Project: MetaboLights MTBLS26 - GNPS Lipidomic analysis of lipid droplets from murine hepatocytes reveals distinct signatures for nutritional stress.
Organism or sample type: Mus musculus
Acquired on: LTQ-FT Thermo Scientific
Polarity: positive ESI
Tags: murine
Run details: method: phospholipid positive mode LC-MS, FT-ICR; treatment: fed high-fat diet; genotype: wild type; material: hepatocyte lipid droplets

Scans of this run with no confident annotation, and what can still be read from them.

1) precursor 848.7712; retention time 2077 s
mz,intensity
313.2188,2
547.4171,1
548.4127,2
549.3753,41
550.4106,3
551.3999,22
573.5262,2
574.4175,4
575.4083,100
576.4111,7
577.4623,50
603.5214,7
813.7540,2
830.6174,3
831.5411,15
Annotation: Best ion formula, uncertain: C53H102NO6+. This scan alone may not settle the call. Some main peaks are unassigned, so the spectrum may be mixed.

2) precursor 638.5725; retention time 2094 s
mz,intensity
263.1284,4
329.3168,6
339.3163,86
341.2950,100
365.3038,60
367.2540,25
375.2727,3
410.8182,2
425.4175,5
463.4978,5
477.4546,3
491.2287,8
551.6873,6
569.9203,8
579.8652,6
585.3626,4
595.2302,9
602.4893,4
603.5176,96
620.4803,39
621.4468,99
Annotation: Best ion formula, uncertain: C39H76NO5+.

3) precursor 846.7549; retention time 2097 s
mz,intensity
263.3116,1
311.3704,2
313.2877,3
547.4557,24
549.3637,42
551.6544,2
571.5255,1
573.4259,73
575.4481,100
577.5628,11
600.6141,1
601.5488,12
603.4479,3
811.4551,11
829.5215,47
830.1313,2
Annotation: Best ion formula, uncertain: C53H100NO6+. This scan alone may not settle the call. Some main peaks are unassigned, so the spectrum may be mixed.
